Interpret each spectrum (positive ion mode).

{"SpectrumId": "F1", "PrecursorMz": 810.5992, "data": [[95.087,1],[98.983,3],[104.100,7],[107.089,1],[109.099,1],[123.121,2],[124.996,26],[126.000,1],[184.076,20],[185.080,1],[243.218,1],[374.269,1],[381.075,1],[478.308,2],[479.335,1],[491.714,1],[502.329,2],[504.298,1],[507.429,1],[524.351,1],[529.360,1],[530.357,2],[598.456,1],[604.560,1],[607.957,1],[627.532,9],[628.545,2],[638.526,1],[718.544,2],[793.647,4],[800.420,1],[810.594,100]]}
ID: The ion is C46H85NO8P+. Retention time: 21.1 min.

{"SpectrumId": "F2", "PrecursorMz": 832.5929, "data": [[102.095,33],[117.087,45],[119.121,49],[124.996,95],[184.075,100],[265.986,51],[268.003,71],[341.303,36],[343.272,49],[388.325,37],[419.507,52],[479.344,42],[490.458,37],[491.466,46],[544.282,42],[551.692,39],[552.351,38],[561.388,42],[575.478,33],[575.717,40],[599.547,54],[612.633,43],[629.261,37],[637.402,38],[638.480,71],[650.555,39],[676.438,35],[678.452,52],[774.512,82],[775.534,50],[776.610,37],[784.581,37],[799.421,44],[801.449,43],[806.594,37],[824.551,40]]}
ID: Tentative composition C47H88KNO6P+. Another ion of the same compound would help confirm this. Retention time: 21.1 min.

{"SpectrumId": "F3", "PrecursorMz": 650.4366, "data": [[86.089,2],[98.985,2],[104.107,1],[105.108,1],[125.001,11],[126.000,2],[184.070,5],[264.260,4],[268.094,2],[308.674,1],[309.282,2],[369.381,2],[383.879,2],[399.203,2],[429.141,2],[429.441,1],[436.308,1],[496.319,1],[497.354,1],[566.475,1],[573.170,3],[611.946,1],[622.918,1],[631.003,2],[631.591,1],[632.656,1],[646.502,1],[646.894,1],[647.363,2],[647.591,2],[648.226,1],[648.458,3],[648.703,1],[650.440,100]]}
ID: Tentative composition C33H65NO9P+. Retention time: 21.5 min.

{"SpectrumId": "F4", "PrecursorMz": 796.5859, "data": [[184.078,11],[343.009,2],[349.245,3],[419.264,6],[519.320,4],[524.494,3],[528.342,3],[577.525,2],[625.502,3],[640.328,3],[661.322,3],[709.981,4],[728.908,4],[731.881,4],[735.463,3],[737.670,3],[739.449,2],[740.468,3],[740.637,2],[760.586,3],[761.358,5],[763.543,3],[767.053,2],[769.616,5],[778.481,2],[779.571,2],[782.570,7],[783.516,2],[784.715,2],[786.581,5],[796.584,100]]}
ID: Tentative composition C45H83NO8P+. This scan alone may not settle the call. Retention time: 21.5 min.

{"SpectrumId": "F5", "PrecursorMz": 673.5286, "data": [[84.076,3],[98.979,5],[104.109,7],[105.109,5],[124.997,18,"C4HN2O3+"],[184.088,8],[185.092,3],[186.192,1],[238.062,2,"C11H13NO3P+"],[262.283,2],[305.848,2],[359.877,2],[376.327,3],[416.167,1],[443.179,1],[459.253,2],[478.863,2],[491.506,2],[497.430,1],[515.249,2],[545.304,2],[613.296,1],[642.507,3],[654.475,2],[655.510,6,"C37H72N2O5P+ (H2O lost)"],[656.525,1],[657.511,2],[669.883,1],[671.015,1],[671.908,1],[673.524,100,"C37H74N2O6P+ (precursor)"]]}
ID: A weak lead: SM 32:2;O2, C37H73N2O6P, [M+H]+. Retention time: 21.7 min.

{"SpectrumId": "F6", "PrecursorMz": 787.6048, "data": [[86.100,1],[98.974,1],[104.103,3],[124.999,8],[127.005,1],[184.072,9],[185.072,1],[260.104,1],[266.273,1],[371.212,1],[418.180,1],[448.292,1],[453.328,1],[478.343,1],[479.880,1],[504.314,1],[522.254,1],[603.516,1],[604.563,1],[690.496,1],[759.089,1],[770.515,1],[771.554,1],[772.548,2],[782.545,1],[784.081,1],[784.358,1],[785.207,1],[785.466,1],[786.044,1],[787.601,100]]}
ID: Tentative composition C44H85NO8P+. The selected precursor is its M+1 isotope peak. Retention time: 21.8 min.

{"SpectrumId": "F7", "PrecursorMz": 804.5502, "data": [[95.082,2],[121.094,2],[124.998,3],[145.080,3],[146.975,6],[184.085,3],[257.242,2],[313.359,1],[362.266,2],[489.239,2,"C25H39NaO6P+"],[493.209,1],[550.343,2,"C25H54NNaO8P+"],[593.666,2],[601.510,3],[604.505,1],[621.476,10],[622.464,9],[650.409,1,"C34H62NNaO7P+"],[651.410,1],[706.434,1,"C37H66NNaO8P+ (C7H14 lost)"],[711.906,2],[715.468,4,"C40H69NaO7P+ (C4H11NO lost)"],[745.473,9,"C41H71NaO8P+ (C3H9N lost)"],[746.492,15],[747.508,4],[749.544,1],[760.555,2,"C43H80NNaO6P+ (CO2 lost)"],[764.343,1],[773.499,3,"C43H75NaO8P+ (CH5N lost)"],[782.563,3],[783.634,1],[787.866,2],[788.517,4,"C43H76NNaO8P+ (CH4 lost)"],[788.776,2],[790.615,2],[804.548,100,"C44H80NNaO8P+ (precursor)"]]}
ID: Tentative composition C44H80NNaO8P+. Likely class: Glycerophospholipids. Retention time: 21.9 min.

{"SpectrumId": "F8", "PrecursorMz": 634.4063, "data": [[104.106,3,"C5H14NO+"],[125.000,8,"C2H6O4P+"],[184.075,3],[299.248,1],[306.265,1,"C16H36NO4+"],[308.294,3,"C20H38NO+"],[310.232,1],[312.682,1],[417.251,2],[465.780,1],[488.442,1],[496.335,1],[511.897,2],[512.530,1],[574.246,2],[594.346,1],[606.647,1],[617.426,1],[628.959,1],[630.863,1],[631.121,1],[631.612,1],[631.920,1],[632.204,1],[632.344,2],[632.488,2],[632.820,1],[634.405,100,"C32H61NO9P+ (precursor)"]]}
ID: Tentative composition C32H61NO9P+. Likely class: Glycerophospholipids. Retention time: 22.0 min.

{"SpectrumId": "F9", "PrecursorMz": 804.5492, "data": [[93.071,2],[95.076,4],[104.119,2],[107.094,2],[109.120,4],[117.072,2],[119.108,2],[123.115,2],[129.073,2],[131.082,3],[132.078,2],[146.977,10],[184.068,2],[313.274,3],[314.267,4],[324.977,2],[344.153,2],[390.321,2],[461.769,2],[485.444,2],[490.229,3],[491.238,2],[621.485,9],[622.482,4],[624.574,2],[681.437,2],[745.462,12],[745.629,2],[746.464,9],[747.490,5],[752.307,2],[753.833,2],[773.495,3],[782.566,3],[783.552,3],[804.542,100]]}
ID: Tentative composition C44H80NNaO8P+. Retention time: 22.4 min.

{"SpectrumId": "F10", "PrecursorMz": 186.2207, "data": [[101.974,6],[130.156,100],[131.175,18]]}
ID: Tentative composition C12H28N+. Some main peaks are unassigned, so the spectrum may be mixed. Retention time: 22.4 min.

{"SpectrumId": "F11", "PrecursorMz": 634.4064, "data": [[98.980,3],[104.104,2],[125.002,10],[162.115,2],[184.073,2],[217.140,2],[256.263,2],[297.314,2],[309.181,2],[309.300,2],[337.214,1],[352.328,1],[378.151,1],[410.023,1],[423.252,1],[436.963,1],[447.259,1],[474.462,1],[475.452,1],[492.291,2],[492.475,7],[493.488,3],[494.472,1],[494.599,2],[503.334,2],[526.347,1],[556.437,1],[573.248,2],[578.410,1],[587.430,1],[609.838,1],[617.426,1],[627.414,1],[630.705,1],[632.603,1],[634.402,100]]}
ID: A weak lead: PS 26:0, C32H62NO10P, [M+H-H2O]+. Retention time: 22.5 min.

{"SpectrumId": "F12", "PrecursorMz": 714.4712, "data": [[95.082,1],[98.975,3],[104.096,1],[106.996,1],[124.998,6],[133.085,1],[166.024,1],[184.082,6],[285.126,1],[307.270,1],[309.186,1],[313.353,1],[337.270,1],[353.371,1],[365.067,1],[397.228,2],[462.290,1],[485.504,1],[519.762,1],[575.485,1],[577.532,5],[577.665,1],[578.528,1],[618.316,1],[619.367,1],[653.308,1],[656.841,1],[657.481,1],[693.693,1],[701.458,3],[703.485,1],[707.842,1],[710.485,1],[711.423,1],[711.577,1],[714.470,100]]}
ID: Tentative composition C38H69NO9P+. This scan alone may not settle the call. Retention time: 22.5 min.

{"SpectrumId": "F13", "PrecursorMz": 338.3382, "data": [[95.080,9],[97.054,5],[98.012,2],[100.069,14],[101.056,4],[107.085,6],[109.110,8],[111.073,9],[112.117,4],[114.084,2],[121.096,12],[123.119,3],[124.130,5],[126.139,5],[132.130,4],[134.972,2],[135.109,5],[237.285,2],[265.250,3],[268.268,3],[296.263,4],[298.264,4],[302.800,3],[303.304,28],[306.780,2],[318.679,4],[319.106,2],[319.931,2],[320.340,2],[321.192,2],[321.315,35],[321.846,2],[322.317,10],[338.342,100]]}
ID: Tentative composition C22H44NO+. This scan alone may not settle the call. Retention time: 22.9 min.

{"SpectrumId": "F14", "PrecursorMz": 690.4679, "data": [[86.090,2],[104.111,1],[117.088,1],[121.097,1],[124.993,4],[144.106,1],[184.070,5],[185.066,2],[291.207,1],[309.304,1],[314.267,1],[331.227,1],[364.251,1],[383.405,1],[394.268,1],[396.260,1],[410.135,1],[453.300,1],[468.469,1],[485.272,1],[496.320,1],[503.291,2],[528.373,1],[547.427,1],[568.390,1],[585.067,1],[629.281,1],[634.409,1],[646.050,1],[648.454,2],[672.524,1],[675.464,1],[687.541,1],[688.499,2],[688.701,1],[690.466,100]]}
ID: Losses from the precursor: C2H2O to 648.454, C4H8 to 634.409. Retention time: 23.4 min.

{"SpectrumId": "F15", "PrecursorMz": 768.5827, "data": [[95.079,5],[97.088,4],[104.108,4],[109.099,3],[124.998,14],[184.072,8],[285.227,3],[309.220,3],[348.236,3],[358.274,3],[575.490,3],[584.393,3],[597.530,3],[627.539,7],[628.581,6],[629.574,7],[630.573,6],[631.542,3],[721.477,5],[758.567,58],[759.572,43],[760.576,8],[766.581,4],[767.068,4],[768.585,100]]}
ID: Tentative composition C44H83NO7P+. This scan alone may not settle the call. Retention time: 23.7 min.

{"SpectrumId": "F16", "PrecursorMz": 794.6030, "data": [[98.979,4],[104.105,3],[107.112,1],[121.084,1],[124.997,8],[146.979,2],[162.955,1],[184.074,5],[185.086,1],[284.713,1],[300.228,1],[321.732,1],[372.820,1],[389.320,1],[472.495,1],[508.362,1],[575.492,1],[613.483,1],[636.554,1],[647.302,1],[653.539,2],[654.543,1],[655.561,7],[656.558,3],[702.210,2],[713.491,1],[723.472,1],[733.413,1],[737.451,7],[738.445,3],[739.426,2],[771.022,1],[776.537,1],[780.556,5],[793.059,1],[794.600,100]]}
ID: Tentative composition C46H85NO7P+. Retention time: 23.9 min.

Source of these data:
Source: Homo sapiens
Acquired on: micrOTOF-Q II
Preparation in this study: Venous blood extracted with acetonitrile-methanol (1:1); reverse phase C18 LC, electrospray positive mode on a micrOTOF-Q II.
This injection: extract: acetonitrile-methanol (1:1); clinical group: COVID-19 (SARS-CoV-2), hospitalized; method: reverse phase C18, ESI positive, micrOTOF-Q II; material: blood
Project: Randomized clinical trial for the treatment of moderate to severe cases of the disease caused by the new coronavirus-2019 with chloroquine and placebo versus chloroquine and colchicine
